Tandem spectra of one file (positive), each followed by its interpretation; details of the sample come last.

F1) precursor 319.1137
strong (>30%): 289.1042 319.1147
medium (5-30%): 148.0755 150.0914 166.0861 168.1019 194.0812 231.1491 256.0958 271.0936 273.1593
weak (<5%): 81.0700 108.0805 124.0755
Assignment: Precursor loses CH2O to 289.1042. Ion formula probably C15H20NaO6+. This ion alone may not settle the call. Eluted at 4.1 min.

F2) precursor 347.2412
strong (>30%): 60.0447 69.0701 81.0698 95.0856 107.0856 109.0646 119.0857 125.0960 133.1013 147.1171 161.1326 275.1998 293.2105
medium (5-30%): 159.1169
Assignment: Precursor loses 3 H2O to 293.2105. Fragments: 275.1998 C18H27O2+, 109.0646 C7H9O+. A weak lead: FA 18:1;O4, C18H34O6, [M+H]+. Eluted at 4.0 min.

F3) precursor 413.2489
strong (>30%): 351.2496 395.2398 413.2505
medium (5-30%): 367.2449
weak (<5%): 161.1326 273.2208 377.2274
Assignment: Precursor loses H2O to 395.2398, CH2O2 to 367.2449. Fragment formulas: 395.2398 C20H36NaO6+, 367.2449 C19H36NaO5+, 351.2496 C19H36NaO4+, 273.2208 C19H29O+. Ion formula probably C20H38NaO7+. Eluted at 4.0 min.

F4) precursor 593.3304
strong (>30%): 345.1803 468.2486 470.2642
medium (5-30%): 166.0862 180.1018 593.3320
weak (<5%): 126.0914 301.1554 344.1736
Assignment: Fragments: 470.2642 C26H36N3O5+, 468.2486 C26H34N3O5+, 345.1803 C19H25N2O4+, 180.1018 C10H14NO2+, 166.0862 C9H12NO2+. [M+H]+ of C33H44N4O6; best candidate, uncertain: Urobilinogen, CCC1=C(C)C(Cc2[nH]c(Cc3[nH]c(CC4NC(=O)C(C)=C4CC)c(C)c3CCC(=O)O)c(CCC(=O)O)c2C)NC1=O. Likely class: Tetrapyrroles and derivatives. Eluted at 4.1 min.
Possible structures for C33H44N4O6 [M+H]+ (probability): Urobilinogen, CCC1=C(C)C(Cc2[nH]c(Cc3[nH]c(CC4NC(=O)C(C)=C4CC)c(C)c3CCC(=O)O)c(CCC(=O)O)c2C)NC1=O: 0.57 | CCC=C(C)C(Cc1[nH]c(C=C2N=C(CC3NC(=O)C(C)=C3CC)C(C)=C2CCC(=O)O)c(CCC(=O)O)c1C)NC=O: 0.04 | CCC1=C(C)C(Cc2[nH]c(Cc3[nH]c(CC4NC(=O)C(CC)=C4C)c(C)c3CCC(=O)O)c(CCC(=O)O)c2C)NC1=O: 0.04 | other: 0.35

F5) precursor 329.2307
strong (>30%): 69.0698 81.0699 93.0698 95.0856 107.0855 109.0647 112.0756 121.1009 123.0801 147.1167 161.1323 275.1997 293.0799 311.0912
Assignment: Precursor loses 3 H2O to 275.1997. Main product ions: 275.1997 C18H27O2+, 147.1167 C11H15+, 95.0856 C7H11+, 81.0699 C6H9+. Likely formula C18H32O5 ([M+H]+, ion C18H33O5+). Eluted at 4.0 min.

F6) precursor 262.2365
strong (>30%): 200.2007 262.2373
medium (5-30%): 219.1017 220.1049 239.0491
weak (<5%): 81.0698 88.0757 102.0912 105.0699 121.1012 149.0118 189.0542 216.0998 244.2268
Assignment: Likely formula C14H31NO3 ([M+H]+, ion C14H32NO3+). Eluted at 4.0 min.
Possible structures (probability): hydroxytetradecanoate, CCCCCCCCCCCC(O)CC(=O)O as [M+NH4]+: 0.07 | N,N-bis(2-hydroxyethyl)decan-1-amine oxide, CCCCCCCCCC[N+]([O-])(CCO)CCO as [M+H]+: 0.05 | 2-[bis(2-hydroxyethyl)amino]decan-1-ol, CCCCCCCCC(CO)N(CCO)CCO as [M+H]+: 0.04 | 2-[2-(2-hydroxyethoxy)ethyl-octylamino]ethanol, CCCCCCCCN(CCO)CCOCCO as [M+H]+: 0.04 | other: 0.80

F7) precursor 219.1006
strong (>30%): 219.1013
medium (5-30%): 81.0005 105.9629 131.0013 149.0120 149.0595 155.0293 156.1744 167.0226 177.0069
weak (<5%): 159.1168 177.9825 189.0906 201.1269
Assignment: Precursor loses CH2O to 189.0906. Composition C13H15O3+; not identified further. This scan alone may not settle the call. Eluted at 4.1 min.

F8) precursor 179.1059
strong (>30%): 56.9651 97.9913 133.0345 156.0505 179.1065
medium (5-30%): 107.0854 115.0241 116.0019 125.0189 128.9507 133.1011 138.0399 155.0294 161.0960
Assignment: Precursor loses H2O to 161.0960, CH2O2 to 133.1011. Likely formula C11H14O2 ([M+H]+, ion C11H15O2+). Some main peaks are unassigned, so the spectrum may be mixed. Eluted at 4.0 min.

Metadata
Source: Gorilla gorilla
MS platform: Q Exactive
Sample: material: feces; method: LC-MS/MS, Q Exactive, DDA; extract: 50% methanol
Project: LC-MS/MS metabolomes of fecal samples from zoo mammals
